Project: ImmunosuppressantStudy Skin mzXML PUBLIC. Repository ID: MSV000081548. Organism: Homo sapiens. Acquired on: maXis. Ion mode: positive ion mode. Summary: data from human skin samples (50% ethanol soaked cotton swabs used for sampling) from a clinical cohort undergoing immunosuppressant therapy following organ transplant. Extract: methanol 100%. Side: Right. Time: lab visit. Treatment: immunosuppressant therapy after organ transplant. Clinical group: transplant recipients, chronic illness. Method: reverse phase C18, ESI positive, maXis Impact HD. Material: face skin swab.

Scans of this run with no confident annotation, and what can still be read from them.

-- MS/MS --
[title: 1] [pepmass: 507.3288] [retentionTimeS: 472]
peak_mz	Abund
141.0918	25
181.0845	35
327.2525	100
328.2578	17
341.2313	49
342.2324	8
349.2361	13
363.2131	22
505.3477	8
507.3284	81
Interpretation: Tentative composition C27H48NaO7+.
Annotated peaks: 141.0918 C8H13O2+; 181.0845 C8H14NaO3+; 363.2131 C19H32NaO5+ loss of C8H16O2; 507.3284 C27H48NaO7+ (precursor)

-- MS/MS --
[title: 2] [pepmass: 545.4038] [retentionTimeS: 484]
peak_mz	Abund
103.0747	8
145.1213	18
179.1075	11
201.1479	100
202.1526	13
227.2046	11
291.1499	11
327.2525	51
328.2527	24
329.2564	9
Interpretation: Ion C30H57O8+, likely [M+H]+ of C30H56O8; structure open. Class: Glycerolipids. This scan alone may not settle the call.
Ranked candidates for C30H56O8 [M+H]+: 0.10 CCCCC(CC)C(=O)OCC(O)COCC(COC(=O)C(CC)CCCC)OC(=O)C(CC)CCCC (in silico); 0.04 CCCCC(CC)C(=O)OCC(COCC(CO)OC(=O)C(CC)CCCC)OC(=O)C(CC)CCCC (in silico); 0.86 something else
Annotated peaks: 103.0747 C5H11O2+; 179.1075 C11H15O2+; 201.1479 C11H21O3+; 327.2525 C19H35O4+

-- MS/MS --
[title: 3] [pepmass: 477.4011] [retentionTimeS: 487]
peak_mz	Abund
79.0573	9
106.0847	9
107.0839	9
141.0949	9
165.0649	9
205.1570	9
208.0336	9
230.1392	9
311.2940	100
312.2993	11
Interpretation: Unknown.

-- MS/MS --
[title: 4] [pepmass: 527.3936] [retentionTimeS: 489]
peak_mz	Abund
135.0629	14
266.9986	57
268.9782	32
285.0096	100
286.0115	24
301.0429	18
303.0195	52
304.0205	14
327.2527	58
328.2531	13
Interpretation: No confident match or formula.

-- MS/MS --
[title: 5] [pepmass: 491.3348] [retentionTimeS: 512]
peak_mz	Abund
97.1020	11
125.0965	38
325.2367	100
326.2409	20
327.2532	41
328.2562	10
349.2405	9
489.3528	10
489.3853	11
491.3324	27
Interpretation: Tentative composition C27H48NaO6+.
Annotated peaks: 97.1020 C7H13+; 125.0965 C8H13O+; 327.2532 C19H35O4+ loss of C8H13NaO2; 491.3324 C27H48NaO6+ (precursor)

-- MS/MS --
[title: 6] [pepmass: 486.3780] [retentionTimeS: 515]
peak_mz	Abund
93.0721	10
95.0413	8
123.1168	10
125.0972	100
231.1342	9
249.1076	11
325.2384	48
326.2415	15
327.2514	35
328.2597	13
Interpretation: Tentative composition C27H52NO6+.

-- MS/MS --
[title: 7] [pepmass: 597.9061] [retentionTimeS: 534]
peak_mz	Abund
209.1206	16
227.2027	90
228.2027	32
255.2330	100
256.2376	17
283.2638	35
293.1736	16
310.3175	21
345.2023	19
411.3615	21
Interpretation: No annotation.

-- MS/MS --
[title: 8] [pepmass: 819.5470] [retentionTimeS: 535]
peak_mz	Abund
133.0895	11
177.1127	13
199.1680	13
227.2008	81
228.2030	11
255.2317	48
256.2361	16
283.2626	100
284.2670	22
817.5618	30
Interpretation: Tentative composition C43H79O14+.
Annotated peaks: 177.1127 C8H17O4+; 199.1680 C12H23O2+; 227.2008 C14H27O2+; 255.2317 C16H31O2+; 283.2626 C18H35O2+

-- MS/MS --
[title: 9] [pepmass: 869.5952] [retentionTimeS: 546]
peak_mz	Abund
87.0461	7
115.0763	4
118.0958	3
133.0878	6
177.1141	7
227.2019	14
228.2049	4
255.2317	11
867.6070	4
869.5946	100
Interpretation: By mass alone: 115.0763 C6H11O2+.

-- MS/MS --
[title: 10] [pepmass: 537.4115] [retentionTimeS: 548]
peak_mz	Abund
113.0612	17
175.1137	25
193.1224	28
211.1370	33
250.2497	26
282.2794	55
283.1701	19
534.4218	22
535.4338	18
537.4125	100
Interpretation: Not annotated.

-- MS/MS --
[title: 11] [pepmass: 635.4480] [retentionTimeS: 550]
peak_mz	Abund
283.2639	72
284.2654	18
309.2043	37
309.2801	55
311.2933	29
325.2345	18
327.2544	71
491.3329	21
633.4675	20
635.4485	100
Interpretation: No confident match or formula.

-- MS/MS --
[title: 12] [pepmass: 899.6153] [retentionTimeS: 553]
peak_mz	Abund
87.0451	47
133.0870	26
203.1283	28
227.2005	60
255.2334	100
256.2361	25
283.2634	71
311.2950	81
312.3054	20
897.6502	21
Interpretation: By mass alone: 133.0870 C6H13O3+, 87.0451 C4H7O2+. Often a marker: 133.0870 (polyethylene glycol unit); isomers are possible.

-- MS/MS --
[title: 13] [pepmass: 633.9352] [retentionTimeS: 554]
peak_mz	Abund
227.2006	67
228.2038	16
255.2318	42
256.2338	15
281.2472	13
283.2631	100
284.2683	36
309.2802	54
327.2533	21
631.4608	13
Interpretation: No confident match or formula.

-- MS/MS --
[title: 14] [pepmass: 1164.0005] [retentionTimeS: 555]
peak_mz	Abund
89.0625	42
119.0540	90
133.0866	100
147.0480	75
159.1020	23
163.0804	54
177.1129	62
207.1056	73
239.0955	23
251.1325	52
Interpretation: By mass alone: 159.1020 C8H15O3+, 133.0866 C6H13O3+. Often a marker: 133.0866 (polyethylene glycol unit); isomers are possible.

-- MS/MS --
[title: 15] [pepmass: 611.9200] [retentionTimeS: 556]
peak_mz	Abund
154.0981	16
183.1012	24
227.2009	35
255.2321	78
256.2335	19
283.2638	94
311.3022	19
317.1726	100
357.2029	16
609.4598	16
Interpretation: No annotation.

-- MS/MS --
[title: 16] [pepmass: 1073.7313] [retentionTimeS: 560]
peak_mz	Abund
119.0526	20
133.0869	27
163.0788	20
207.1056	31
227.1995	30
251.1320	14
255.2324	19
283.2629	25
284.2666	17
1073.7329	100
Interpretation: By mass alone: 133.0869 C6H13O3+. Often a marker: 133.0869 (polyethylene glycol unit); isomers are possible.

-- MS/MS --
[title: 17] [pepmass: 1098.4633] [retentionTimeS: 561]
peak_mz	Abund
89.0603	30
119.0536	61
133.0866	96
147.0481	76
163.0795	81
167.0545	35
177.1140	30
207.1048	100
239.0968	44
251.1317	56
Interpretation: By mass alone: 133.0866 C6H13O3+, 89.0603 C4H9O2+. Often a marker: 133.0866 (polyethylene glycol unit), 89.0603 (polyethylene glycol unit); isomers are possible.

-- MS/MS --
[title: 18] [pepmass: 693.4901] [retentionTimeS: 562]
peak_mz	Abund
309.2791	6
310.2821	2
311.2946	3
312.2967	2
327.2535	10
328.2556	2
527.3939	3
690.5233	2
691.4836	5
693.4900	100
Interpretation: Ion C38H70NaO9+, likely [M+Na]+ of C38H70O9; structure open. This scan alone may not settle the call.
Ranked candidates for C38H70O9 [M+Na]+: 0.07 CCCCCCCC(=O)OCC(COCC(COC(=O)CCCCCCC)OC(=O)CCCCCCC)OC(=O)CCCCCCC; 0.04 CCCCC(CC)C(=O)OCC(COCC(COC(=O)C(CC)CCCC)OC(=O)C(CC)CCCC)OC(=O)C(CC)CCCC (in silico); 0.89 something else
Annotated peaks: 309.2791 C20H37O2+; 311.2946 C20H39O2+; 327.2535 C19H35O4+; 693.4900 C38H70NaO9+ (precursor)

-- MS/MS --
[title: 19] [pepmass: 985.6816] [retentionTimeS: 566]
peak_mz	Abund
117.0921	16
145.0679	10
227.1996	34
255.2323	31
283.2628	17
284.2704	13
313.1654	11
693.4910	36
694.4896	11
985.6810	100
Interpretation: By mass alone: 117.0921 C6H13O2+.

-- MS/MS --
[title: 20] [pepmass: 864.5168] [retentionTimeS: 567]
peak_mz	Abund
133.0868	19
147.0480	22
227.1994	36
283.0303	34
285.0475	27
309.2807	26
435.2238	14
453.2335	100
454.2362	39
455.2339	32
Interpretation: By mass alone: 133.0868 C6H13O3+. Often a marker: 133.0868 (polyethylene glycol unit); isomers are possible.

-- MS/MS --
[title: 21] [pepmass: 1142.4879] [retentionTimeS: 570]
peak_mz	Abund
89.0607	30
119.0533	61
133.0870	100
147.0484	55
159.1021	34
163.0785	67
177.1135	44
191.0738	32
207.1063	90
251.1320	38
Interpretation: By mass alone: 159.1021 C8H15O3+, 133.0870 C6H13O3+, 89.0607 C4H9O2+. Often a marker: 133.0870 (polyethylene glycol unit), 89.0607 (polyethylene glycol unit); isomers are possible.

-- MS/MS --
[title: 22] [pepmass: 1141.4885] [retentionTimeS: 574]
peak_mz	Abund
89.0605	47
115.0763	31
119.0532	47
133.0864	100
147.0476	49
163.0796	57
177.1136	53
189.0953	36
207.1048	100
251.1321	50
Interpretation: By mass alone: 133.0864 C6H13O3+, 115.0763 C6H11O2+, 89.0605 C4H9O2+. Often a marker: 133.0864 (polyethylene glycol unit), 89.0605 (polyethylene glycol unit); isomers are possible.

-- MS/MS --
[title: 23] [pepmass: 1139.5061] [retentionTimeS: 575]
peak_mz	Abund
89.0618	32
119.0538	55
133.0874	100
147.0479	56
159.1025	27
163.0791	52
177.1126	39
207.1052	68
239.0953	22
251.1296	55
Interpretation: By mass alone: 159.1025 C8H15O3+.

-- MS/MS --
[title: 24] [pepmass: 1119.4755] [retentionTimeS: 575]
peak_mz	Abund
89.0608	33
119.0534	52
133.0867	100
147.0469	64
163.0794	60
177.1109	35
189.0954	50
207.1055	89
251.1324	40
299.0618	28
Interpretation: By mass alone: 133.0867 C6H13O3+, 89.0608 C4H9O2+. Often a marker: 133.0867 (polyethylene glycol unit), 89.0608 (polyethylene glycol unit); isomers are possible.

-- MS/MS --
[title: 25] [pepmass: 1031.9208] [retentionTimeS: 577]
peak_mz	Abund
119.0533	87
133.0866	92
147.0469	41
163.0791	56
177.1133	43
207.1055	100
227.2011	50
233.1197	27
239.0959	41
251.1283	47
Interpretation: By mass alone: 133.0866 C6H13O3+. Often a marker: 133.0866 (polyethylene glycol unit); isomers are possible.

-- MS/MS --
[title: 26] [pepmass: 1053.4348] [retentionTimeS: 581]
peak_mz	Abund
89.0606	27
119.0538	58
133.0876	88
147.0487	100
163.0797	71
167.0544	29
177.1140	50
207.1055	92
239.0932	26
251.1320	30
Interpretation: By mass alone: 89.0606 C4H9O2+. Often a marker: 89.0606 (polyethylene glycol unit); isomers are possible.

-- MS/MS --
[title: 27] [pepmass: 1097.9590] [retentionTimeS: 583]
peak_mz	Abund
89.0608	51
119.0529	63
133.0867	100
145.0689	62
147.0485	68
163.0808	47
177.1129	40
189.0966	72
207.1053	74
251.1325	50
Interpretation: By mass alone: 133.0867 C6H13O3+. Often a marker: 133.0867 (polyethylene glycol unit); isomers are possible.

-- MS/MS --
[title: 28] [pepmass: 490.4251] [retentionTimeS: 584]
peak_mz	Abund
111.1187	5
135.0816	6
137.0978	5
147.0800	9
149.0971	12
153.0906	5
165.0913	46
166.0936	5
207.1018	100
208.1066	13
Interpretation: [M+NH4]+ of C31H52O3; a weak lead is alpha-TOCHOPHERYL ACETATE, CC(=O)Oc1c(C)c(C)c2c(c1C)CCC(C)(CCCC(C)CCCC(C)CCCC(C)C)O2 or something close to it. Class: Prenol lipids.
Ranked candidates for C31H52O3 [M+NH4]+: 0.60 alpha-TOCHOPHERYL ACETATE, CC(=O)Oc1c(C)c(C)c2c(c1C)CCC(C)(CCCC(C)CCCC(C)CCCC(C)C)O2; 0.05 CCCCCCCCCCCCCCCCC1(C)CCc2c(C)c(OC(C)=O)c(C)c(C)c2O1; 0.04 CC(=O)Oc1c(C)c(C)c2c(c1C)CCC(C)(CCCCC(C)CCCC(C)CCC(C)C)O2; 0.03 CCC(C)CCCC(C)CCCC(C)CCC1(C)CCc2c(C)c(OC(C)=O)c(C)c(C)c2O1; 0.03 CCC(CCCC(C)CCCC(C)C)CCC1(C)CCc2c(C)c(OC(C)=O)c(C)c(C)c2O1; 0.25 something else
Annotated peaks: 135.0816 C9H11O+; 147.0800 C10H11O+; 149.0971 C10H13O+; 153.0906 C9H13O2+; 165.0913 C10H13O2+; 207.1018 C12H15O3+

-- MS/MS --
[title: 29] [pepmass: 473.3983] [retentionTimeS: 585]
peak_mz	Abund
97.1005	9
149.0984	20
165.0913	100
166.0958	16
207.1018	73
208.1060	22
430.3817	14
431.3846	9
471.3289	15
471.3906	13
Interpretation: Tentative composition C31H53O3+. Another ion of the same compound would help confirm this.
Annotated peaks: 97.1005 C7H13+; 165.0913 C10H13O2+; 207.1018 C12H15O3+; 430.3817 C29H50O2+•

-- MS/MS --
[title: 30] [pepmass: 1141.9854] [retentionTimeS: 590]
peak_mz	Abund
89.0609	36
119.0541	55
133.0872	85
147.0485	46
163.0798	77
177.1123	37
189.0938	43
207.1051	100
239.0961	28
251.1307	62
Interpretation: Unknown.

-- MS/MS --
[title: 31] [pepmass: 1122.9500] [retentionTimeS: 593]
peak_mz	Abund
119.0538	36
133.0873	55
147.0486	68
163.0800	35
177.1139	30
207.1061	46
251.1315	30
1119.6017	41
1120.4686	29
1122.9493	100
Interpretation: Not annotated.
